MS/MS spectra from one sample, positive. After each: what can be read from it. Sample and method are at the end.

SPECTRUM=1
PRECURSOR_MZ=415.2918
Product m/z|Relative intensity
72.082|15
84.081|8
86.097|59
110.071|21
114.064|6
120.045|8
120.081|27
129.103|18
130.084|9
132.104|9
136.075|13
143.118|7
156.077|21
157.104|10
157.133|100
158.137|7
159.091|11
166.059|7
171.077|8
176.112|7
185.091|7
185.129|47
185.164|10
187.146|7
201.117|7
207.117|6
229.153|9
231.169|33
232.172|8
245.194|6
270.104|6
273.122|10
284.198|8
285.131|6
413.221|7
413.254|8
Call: Best ion formula, uncertain: C20H39N4O5+. The call may need more than this one scan. Estimated probability 0.52. It comes off at 238 s.

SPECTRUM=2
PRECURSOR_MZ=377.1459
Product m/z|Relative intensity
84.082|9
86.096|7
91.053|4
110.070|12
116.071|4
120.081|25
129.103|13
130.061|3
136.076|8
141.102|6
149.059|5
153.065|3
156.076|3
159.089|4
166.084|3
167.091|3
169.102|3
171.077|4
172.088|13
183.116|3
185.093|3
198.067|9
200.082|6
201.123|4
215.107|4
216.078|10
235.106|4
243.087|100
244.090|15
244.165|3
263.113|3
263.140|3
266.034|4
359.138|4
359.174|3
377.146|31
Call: Fragments: 216.078 C11H10N3O2+, 198.067 C11H8N3O+, 172.088 C10H10N3+, 136.076 C8H10NO+, 129.103 C6H13N2O+, 120.081 C8H10N+. Likely Riboflavin, Cc1cc2nc3c(=O)[nH]c(=O)nc-3n(CC(O)C(O)C(O)CO)c2cc1C (C17H20N4O6, [M+H]+). Class: Pteridines and derivatives. Estimated probability 0.85. It comes off at 214 s.
Candidates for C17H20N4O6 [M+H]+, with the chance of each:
Riboflavin, Cc1cc2nc3c(=O)[nH]c(=O)nc-3n(CC(O)C(O)C(O)CO)c2cc1C, p=0.85
not listed, p=0.15

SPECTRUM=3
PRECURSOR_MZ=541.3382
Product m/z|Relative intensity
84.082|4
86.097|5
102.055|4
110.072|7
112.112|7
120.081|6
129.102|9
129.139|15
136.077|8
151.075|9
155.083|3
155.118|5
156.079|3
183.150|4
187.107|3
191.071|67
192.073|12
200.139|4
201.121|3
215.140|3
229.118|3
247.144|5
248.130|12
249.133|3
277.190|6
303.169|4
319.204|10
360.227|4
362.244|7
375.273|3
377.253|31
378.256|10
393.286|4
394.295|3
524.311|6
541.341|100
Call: Main product ions: 191.071 C11H11O3+, 151.075 C9H11O2+, 129.139 C7H17N2+. Likely formula C30H44N4O5 ([M+H]+, ion C30H45N4O5+). Estimated probability 0.85. It comes off at 212 s.

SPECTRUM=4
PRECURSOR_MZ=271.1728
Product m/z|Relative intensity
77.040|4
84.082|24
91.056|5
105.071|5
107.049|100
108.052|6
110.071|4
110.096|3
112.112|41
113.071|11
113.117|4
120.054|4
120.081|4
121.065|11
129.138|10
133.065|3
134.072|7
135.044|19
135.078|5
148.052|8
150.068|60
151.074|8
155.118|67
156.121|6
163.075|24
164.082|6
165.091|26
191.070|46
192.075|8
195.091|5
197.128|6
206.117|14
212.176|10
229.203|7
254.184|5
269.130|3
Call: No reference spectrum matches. Formula: undetermined. Small ions: 129.138 C7H17N2+, 112.112 C7H14N+, 84.082 C5H10N+. It comes off at 210 s.

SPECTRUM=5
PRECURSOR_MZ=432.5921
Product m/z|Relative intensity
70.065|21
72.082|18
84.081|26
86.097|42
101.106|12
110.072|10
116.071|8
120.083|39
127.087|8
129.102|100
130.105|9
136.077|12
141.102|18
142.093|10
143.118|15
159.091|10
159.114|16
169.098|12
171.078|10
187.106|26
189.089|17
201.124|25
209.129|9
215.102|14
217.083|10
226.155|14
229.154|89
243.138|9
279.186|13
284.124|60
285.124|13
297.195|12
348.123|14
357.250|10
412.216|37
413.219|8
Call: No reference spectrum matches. Formula: undetermined. Small ions: 143.118 C7H15N2O+, 141.102 C7H13N2O+, 86.097 C5H12N+, 84.081 C5H10N+, 70.065 C4H8N+. It comes off at 234 s.

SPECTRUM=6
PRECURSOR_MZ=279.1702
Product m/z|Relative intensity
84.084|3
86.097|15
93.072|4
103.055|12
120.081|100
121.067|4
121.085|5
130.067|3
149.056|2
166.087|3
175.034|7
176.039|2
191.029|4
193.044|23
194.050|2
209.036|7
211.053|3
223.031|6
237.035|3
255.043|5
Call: [M+H]+ of C15H22N2O3; a weak lead is H-Leu-Phe-OH, CC(C)CC(N)C(=O)NC(Cc1ccccc1)C(=O)O or something close to it. This scan alone may not settle the call. Estimated probability 0.69. It comes off at 223 s.
Candidates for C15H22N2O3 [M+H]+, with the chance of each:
H-Leu-Phe-OH, CC(C)CC(N)C(=O)NC(Cc1ccccc1)C(=O)O, p=0.16
H-Ile-Phe, CCC(C)C(N)C(=O)NC(Cc1ccccc1)C(=O)O, p=0.09
not listed, p=0.75

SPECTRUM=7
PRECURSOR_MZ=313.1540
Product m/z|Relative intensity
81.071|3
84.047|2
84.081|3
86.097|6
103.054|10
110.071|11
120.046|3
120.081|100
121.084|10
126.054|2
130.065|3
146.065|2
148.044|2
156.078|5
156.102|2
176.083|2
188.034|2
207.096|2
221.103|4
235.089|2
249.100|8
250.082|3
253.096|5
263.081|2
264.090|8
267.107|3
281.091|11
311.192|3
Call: Peaks explained: 120.081 C8H10N+, 103.054 C8H7+, 86.097 C5H12N+. [M+H]+ of C18H20N2O3; probably Phe-Phe, NC(Cc1ccccc1)C(=O)NC(Cc1ccccc1)C(=O)O or a near isomer. Class: Carboxylic acids and derivatives. Estimated probability 0.82. It comes off at 230 s.
Candidates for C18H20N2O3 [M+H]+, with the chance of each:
Phe-Phe, NC(Cc1ccccc1)C(=O)NC(Cc1ccccc1)C(=O)O, p=0.82
not listed, p=0.18

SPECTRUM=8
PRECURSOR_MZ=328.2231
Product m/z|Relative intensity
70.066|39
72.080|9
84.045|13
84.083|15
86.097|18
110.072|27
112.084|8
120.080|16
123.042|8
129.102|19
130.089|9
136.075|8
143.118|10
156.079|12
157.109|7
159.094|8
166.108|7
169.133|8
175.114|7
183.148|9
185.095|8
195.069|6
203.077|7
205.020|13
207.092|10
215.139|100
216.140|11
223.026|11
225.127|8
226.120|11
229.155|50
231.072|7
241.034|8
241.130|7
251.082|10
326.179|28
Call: Peaks explained: 229.155 C11H21N2O3+, 215.139 C10H19N2O3+, 129.102 C6H13N2O+, 110.072 C5H8N3+, 86.097 C5H12N+, 70.066 C4H8N+. Likely formula C16H29N3O4 ([M+H]+, ion C16H30N3O4+). Estimated probability 0.77. It comes off at 207 s.
Candidates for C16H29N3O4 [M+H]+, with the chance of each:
Ile-Pro-Val, CCC(C)C(N)C(=O)N1CCCC1C(=O)NC(C(=O)O)C(C)C, p=0.15
Leu-Pro-Val, CC(C)CC(N)C(=O)N1CCCC1C(=O)NC(C(=O)O)C(C)C, p=0.09
CCC(C)C(NC(=O)C1CCCN1C(=O)C(N)C(C)C)C(=O)O, p=0.08
Diprotin B, CC(C)CC(NC(=O)C1CCCN1C(=O)C(N)C(C)C)C(=O)O, p=0.08
not listed, p=0.60

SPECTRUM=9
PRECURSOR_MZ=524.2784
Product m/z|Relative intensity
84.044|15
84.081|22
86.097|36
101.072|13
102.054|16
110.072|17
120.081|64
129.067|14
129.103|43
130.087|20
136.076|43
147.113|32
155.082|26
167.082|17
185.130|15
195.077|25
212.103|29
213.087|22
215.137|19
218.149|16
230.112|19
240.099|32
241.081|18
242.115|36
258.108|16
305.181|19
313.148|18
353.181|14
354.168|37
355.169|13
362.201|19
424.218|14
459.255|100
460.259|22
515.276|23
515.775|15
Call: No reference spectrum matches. Formula: undetermined. Small ions: 147.113 C6H15N2O2+, 136.076 C8H10NO+, 129.103 C6H13N2O+, 120.081 C8H10N+, 86.097 C5H12N+. It comes off at 220 s.

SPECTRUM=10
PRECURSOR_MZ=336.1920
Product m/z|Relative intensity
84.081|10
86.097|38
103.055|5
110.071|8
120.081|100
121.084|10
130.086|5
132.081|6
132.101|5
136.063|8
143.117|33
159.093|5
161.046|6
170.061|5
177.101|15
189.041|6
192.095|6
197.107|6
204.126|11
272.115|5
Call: [M+H]+ of C17H25N3O4; a weak lead is Gly-Leu-Phe, CC(C)CC(NC(=O)CN)C(=O)NC(Cc1ccccc1)C(=O)O or something close to it. Estimated probability 0.51. It comes off at 237 s.
Candidates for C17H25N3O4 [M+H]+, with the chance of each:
Gly-Leu-Phe, CC(C)CC(NC(=O)CN)C(=O)NC(Cc1ccccc1)C(=O)O, p=0.19
Leu-Gly-Phe, CC(C)CC(N)C(=O)NCC(=O)NC(Cc1ccccc1)C(=O)O, p=0.06
Gly-Ile-Phe, CCC(C)C(NC(=O)CN)C(=O)NC(Cc1ccccc1)C(=O)O, p=0.06
Gly-Phe-Leu, CC(C)CC(NC(=O)C(Cc1ccccc1)NC(=O)CN)C(=O)O, p=0.03
not listed, p=0.66

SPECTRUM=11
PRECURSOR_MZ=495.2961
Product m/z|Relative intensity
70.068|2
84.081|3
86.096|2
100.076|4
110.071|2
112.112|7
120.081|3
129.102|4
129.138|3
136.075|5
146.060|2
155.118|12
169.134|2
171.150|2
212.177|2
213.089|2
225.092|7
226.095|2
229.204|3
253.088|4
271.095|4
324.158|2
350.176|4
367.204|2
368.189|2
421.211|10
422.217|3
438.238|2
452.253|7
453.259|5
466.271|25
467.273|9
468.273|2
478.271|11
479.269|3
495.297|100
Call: Assigned ions: 478.271 C28H36N3O4+, 466.271 C27H36N3O4+, 452.253 C26H34N3O4+, 421.211 C25H29N2O4+, 155.118 C8H15N2O+, 112.112 C7H14N+. Likely formula C28H38N4O4 ([M+H]+, ion C28H39N4O4+). Class: Macrolactams. Estimated probability 0.76. It comes off at 214 s.
Candidates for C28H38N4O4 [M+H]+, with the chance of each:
O=C1CC2NCCCNCCCCN(CCCN1)C(=O)CCc1ccc(O)c(c1)Oc1ccc2cc1 (in silico), p=0.17
not listed, p=0.83

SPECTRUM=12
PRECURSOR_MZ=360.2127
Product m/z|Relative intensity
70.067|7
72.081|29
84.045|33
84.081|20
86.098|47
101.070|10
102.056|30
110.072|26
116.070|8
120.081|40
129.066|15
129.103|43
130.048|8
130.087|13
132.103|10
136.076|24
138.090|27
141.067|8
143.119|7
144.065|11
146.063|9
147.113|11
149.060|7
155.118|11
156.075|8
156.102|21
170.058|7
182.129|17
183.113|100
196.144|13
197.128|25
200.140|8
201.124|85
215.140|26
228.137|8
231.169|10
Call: Assigned ions: 201.124 C9H17N2O3+, 183.113 C9H15N2O2+. [M+H]+ of C16H29N3O6; a weak lead is Glu-Leu-Val, CC(C)CC(NC(=O)C(N)CCC(=O)O)C(=O)NC(C(=O)O)C(C)C or something close to it. Estimated probability 0.51. It comes off at 204 s.

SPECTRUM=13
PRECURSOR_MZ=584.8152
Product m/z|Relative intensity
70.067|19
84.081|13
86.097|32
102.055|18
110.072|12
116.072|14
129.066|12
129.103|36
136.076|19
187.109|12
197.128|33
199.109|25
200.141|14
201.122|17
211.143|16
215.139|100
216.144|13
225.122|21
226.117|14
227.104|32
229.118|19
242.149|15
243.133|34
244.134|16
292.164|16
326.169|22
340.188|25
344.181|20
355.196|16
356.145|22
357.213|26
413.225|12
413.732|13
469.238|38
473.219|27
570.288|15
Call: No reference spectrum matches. Formula: undetermined. Small ions: 136.076 C8H10NO+, 129.103 C6H13N2O+, 102.055 C4H8NO2+, 86.097 C5H12N+, 84.081 C5H10N+. It comes off at 213 s.

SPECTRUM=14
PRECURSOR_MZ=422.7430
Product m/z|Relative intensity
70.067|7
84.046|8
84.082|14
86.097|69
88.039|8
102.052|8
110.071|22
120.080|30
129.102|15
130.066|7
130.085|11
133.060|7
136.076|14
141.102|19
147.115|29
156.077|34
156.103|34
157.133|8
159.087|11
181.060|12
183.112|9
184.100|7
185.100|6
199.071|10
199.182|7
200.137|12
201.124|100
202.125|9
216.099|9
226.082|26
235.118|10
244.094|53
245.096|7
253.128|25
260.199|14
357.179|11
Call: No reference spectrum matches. Formula: undetermined. Small ions: 156.077 C6H10N3O2+, 141.102 C7H13N2O+, 136.076 C8H10NO+, 129.102 C6H13N2O+, 120.080 C8H10N+. It comes off at 235 s.

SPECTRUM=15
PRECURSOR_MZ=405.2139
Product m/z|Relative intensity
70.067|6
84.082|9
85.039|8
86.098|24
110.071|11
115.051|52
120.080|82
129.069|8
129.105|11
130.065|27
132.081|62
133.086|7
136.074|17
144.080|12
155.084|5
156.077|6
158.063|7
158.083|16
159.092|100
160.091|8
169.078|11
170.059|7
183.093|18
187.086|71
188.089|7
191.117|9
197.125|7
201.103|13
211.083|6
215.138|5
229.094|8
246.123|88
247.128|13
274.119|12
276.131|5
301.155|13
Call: Fragment formulas: 246.123 C13H16N3O2+, 159.092 C10H11N2+, 120.080 C8H10N+. [M+H]+ of C20H28N4O5; a weak lead is CCC(C)C(NC(=O)C(Cc1c[nH]c2ccccc12)NC(=O)C(N)CO)C(=O)O or something close to it. Class: Carboxylic acids and derivatives. Estimated probability 0.52. It comes off at 238 s.
Candidates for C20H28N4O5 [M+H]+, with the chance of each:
CCC(C)C(NC(=O)C(Cc1c[nH]c2ccccc12)NC(=O)C(N)CO)C(=O)O, p=0.18
CC(C)CC(NC(=O)C(Cc1c[nH]c2ccccc12)NC(=O)C(N)CO)C(=O)O, p=0.10
not listed, p=0.72

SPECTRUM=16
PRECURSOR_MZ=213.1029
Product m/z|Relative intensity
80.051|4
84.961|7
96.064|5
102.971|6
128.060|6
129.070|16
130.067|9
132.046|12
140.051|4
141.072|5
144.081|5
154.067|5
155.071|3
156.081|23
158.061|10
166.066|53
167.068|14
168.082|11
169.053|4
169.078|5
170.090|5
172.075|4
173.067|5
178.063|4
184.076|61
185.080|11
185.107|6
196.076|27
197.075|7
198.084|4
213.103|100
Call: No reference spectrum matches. Ranked ion formulas (unconfirmed): C13H13N2O+, score 0.95. The first would be C13H12N2O as [M+H]+. Under C13H13N2O+: assigned ions: 184.076 C12H10NO+, 166.066 C12H8N+. Precursor loses NH3 to 196.076, CO to 185.107, CH3NO to 168.082. It comes off at 204 s.

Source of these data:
Species: Mus musculus
Mass spectrometer: maXis
Preparation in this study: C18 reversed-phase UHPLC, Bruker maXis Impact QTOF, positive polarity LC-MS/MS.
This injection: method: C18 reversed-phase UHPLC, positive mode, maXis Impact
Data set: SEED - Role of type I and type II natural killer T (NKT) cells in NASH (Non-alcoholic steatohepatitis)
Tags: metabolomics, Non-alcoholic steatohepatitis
